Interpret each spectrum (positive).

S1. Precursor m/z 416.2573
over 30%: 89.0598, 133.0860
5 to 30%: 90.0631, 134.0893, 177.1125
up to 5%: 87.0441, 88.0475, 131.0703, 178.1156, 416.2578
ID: [M+H]+ of C18H38O10, probably Nonaethylene glycol, OCCOCCOCCOCCOCCOCCOCCOCCOCCO. What was isolated is the M+1 isotope of that ion. It comes off at 2.6 min.

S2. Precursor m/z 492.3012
over 30%: 87.0442 [C4H7O2+]
5 to 30%: 69.0339 [C4H5O+], 89.0598 [C4H9O2+], 113.0598 [C6H9O2+], 131.0702 [C6H11O3+], 133.0855 [C6H13O3+], 175.1949, 201.2220 [C13H29O+], 266.1227 [C10H20NO7+], 340.0565
ID: [M+NH4]+ of C20H42O12; a weak lead is OCCOCCOCCOCCOCCOOCCOCCOCCOCCOCCO or something close to it. It comes off at 2.7 min.
Chance of each structure for C20H42O12 [M+NH4]+: 0.19 OCCOCCOCCOCCOCCOOCCOCCOCCOCCOCCO; 0.81 other

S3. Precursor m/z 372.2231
over 30%: 89.0598 [C4H9O2+], 117.0546 [C5H9O3+]
5 to 30%: 59.0496 [C3H7O+], 87.0442 [C4H7O2+], 133.0859 [C6H13O3+], 161.0811 [C7H13O4+], 355.1962 [C15H31O9+ (loss of NH3)]
up to 5%: 103.0388, 131.0703, 177.1123 [C8H17O4+]
ID: [M+NH4]+ of C15H30O9, probably COC(=O)COCCOCCOCCOCCOCCOCCO. Likely class: Carboxylic acids and derivatives. It comes off at 2.7 min.
Chance of each structure for C15H30O9 [M+NH4]+: 0.73 COC(=O)COCCOCCOCCOCCOCCOCCO; 0.05 O=C(O)CCOCCOCCOCCOCCOCCOCCO; 0.22 other

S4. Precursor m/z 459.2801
over 30%: 89.0598 [C4H9O2+], 133.0859 [C6H13O3+]
5 to 30%: 87.0442 [C4H7O2+], 177.1122 [C8H17O4+]
up to 5%: 73.0650, 107.0701, 131.0701
ID: [M+H]+ of C20H42O11, probably decaethylene glycol, OCCOCCOCCOCCOCCOCCOCCOCCOCCOCCO. It comes off at 3.1 min.
Chance of each structure for C20H42O11 [M+H]+: 0.71 decaethylene glycol, OCCOCCOCCOCCOCCOCCOCCOCCOCCOCCO; 0.29 other

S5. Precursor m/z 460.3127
over 30%: 89.0598 [C4H9O2+], 133.0860 [C6H13O3+]
5 to 30%: 73.0651 [C4H9O+], 87.0442 [C4H7O2+], 90.0631, 117.0911 [C6H13O2+], 134.0893, 177.1124 [C8H17O4+]
up to 5%: 107.0703, 178.1156
ID: C20H46NO10+; most likely C20H42O10 as [M+NH4]+. No structure assigned. It comes off at 3.2 min.
Chance of each structure for C20H42O10 [M+NH4]+: 0.45 OCCOCCOCCOCCOCCCCOCCOCCOCCOCCO; 0.07 PEG-10EO, CCOCCOCCOCCOCCOCCOCCOCCOCCOCCO; 0.48 other

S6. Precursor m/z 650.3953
over 30%: 87.0442 [C4H7O2+], 89.0598 [C4H9O2+]
5 to 30%: 133.0859 [C6H13O3+]
up to 5%: 131.0701 [C6H11O3+], 177.1125, 465.0788, 497.8643, 530.6305, 565.8665, 601.3984
ID: [M+NH4]+ of C28H56O15, probably CC(=O)OCCOCCOCCOCCOCCOCCOCCOCCOCCOCCOCCOCCOCCO. It comes off at 3.4 min.
Chance of each structure for C28H56O15 [M+NH4]+: 0.75 CC(=O)OCCOCCOCCOCCOCCOCCOCCOCCOCCOCCOCCOCCOCCO; 0.25 other

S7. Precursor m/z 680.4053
over 30%: 89.0598 [C4H9O2+], 133.0861 [C6H13O3+]
5 to 30%: 87.0441 [C4H7O2+], 90.0634, 117.0549 [C5H9O3+], 177.1119 [C8H17O4+], 203.1885, 227.8642, 351.1117, 517.9223
ID: C29H62NO16+; most likely C29H58O16 as [M+NH4]+. No structure assigned. Likely class: Carboxylic acids and derivatives. It comes off at 3.4 min.
Chance of each structure for C29H58O16 [M+NH4]+: 0.21 O=C(O)CCOCCOCCOCCOCCOCCOCCOCCOCCOCCOCCOCCOCCOCCO; 0.11 COC(=O)COCCOCCOCCOCCOCCOCCOCCOCCOCCOCCOCCOCCOCCO; 0.04 O=COCCOCCOCCOCCOCCOCCOCCOCCOCCOCCOCCOCCOCCOCCO (in silico); 0.64 other

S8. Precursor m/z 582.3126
over 30%: 89.0597 [C4H9O2+], 133.0857 [C6H13O3+], 195.0653 [C10H11O4+]
5 to 30%: 87.0440 [C4H7O2+], 95.0859 [C7H11+], 125.0598 [C7H9O2+], 151.0754 [C9H11O2+], 177.1129 [C8H17O4+], 178.2098, 509.6686
ID: Best ion formula, uncertain: C26H48NO13+. It comes off at 4.0 min.

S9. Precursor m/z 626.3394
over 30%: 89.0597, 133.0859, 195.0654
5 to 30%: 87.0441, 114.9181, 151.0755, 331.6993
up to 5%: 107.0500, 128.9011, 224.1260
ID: Low-mass fragments fit 151.0755 C9H11O2+, 133.0859 C6H13O3+, 89.0597 C4H9O2+, 87.0441 C4H7O2+. Often a marker: 133.0859 (polyethylene glycol unit), 89.0597 (polyethylene glycol unit); isomers are possible. It comes off at 4.1 min.

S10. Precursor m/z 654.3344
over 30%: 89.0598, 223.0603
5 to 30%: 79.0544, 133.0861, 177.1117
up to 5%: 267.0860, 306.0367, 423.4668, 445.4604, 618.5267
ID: Low-mass fragments fit 133.0861 C6H13O3+, 89.0598 C4H9O2+, 79.0544 C6H7+. Often a marker: 133.0861 (polyethylene glycol unit), 89.0598 (polyethylene glycol unit); isomers are possible. It comes off at 4.1 min.

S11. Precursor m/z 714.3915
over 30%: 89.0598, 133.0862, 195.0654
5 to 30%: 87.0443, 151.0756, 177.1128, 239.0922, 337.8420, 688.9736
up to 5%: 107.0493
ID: Low-mass fragments fit 151.0756 C9H11O2+, 133.0862 C6H13O3+, 89.0598 C4H9O2+, 87.0443 C4H7O2+. Often a marker: 133.0862 (polyethylene glycol unit), 89.0598 (polyethylene glycol unit); isomers are possible. It comes off at 4.2 min.

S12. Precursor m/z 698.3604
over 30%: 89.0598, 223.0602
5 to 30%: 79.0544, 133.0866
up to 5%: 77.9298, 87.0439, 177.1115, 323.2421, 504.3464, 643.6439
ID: Low-mass fragments fit 89.0598 C4H9O2+, 79.0544 C6H7+. Often a marker: 89.0598 (polyethylene glycol unit); isomers are possible. It comes off at 4.2 min.

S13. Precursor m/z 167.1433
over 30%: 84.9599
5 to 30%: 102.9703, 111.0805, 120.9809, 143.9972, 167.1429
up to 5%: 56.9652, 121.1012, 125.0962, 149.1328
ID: Ion formula C11H19O+; adduct and structure open. A better scan would help confirm this. Some main peaks are unassigned, so the spectrum may be mixed. It comes off at 4.8 min.

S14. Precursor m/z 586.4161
over 30%: 199.1692 [C12H23O2+]
5 to 30%: 89.0598 [C4H9O2+], 133.0862 [C6H13O3+]
up to 5%: 164.9253, 202.1864, 300.8668, 376.9312, 415.6801
ID: [M+NH4]+ of C28H56O11, probably CCCCCCCCCC(=O)OCCOCCOCCOCCOCCOCCOCCOCCOCCO. It comes off at 6.0 min.
Chance of each structure for C28H56O11 [M+NH4]+: 0.71 CCCCCCCCCC(=O)OCCOCCOCCOCCOCCOCCOCCOCCOCCO; 0.29 other

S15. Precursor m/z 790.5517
over 30%: 227.2005 [C14H27O2+]
5 to 30%: 89.0598 [C4H9O2+], 133.0858 [C6H13O3+]
up to 5%: 64.0776, 69.1003, 87.0439, 127.1060, 157.9617, 176.1078, 450.8043
ID: [M+NH4]+ of C38H76O15; probably CCCCCCCCCCCC(=O)OCCOCCOCCOCCOCCOCCOCCOCCOCCOCCOCCOCCOCCO or a near isomer. It comes off at 6.7 min.
Chance of each structure for C38H76O15 [M+NH4]+: 0.71 CCCCCCCCCCCC(=O)OCCOCCOCCOCCOCCOCCOCCOCCOCCOCCOCCOCCOCCO; 0.29 other

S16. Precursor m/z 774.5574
over 30%: 255.2321 [C16H31O2+]
5 to 30%: 89.0598 [C4H9O2+], 133.0860 [C6H13O3+]
up to 5%: 358.3555
ID: [M+NH4]+ of C38H76O14; probably CCCCCCCCCCCCCC(=O)OCCOCCOCCOCCOCCOCCOCCOCCOCCOCCOCCOCCO or a near isomer. It comes off at 7.4 min.
Chance of each structure for C38H76O14 [M+NH4]+: 0.71 CCCCCCCCCCCCCC(=O)OCCOCCOCCOCCOCCOCCOCCOCCOCCOCCOCCOCCO; 0.29 other

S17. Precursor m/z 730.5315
over 30%: 255.2322 [C16H31O2+]
5 to 30%: 89.0599 [C4H9O2+], 133.0861 [C6H13O3+]
up to 5%: 87.0437, 663.5513
ID: [M+NH4]+ of C36H72O13; probably CCCCCCCCCCCCCC(=O)OCCOCCOCCOCCOCCOCCOCCOCCOCCOCCOCCO or a near isomer. Likely class: Fatty Acyls. It comes off at 7.4 min.
Chance of each structure for C36H72O13 [M+NH4]+: 0.75 CCCCCCCCCCCCCC(=O)OCCOCCOCCOCCOCCOCCOCCOCCOCCOCCOCCO; 0.25 other

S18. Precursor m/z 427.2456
over 30%: 427.2462 [C24H36NaO5+ (precursor)]
5 to 30%: 167.1037 [C8H16NaO2+], 183.1776, 189.0152 [C8H6NaO4+], 301.1411 [C16H22NaO4+], 308.8532, 312.3103, 315.1200 [C16H20NaO5+], 350.0974, 421.3161
ID: C24H36NaO5+; most likely C24H36O5 as [M+Na]+. No structure assigned. Likely class: Benzene and substituted derivatives. A better scan would help confirm this. It comes off at 7.8 min.
Chance of each structure for C24H36O5 [M+Na]+: 0.08 CCCCC(CC)COC(=O)c1ccccc1C(=O)OCC(CC)CCC(C)=O (in silico); 0.04 2-O-octanoyl 1-O-octyl benzene-1,2-dicarboxylate, CCCCCCCCOC(=O)c1ccccc1C(=O)OC(=O)CCCCCCC; 0.88 other

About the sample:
Source given for the study: environmental samples
MS platform: Q Exactive
Study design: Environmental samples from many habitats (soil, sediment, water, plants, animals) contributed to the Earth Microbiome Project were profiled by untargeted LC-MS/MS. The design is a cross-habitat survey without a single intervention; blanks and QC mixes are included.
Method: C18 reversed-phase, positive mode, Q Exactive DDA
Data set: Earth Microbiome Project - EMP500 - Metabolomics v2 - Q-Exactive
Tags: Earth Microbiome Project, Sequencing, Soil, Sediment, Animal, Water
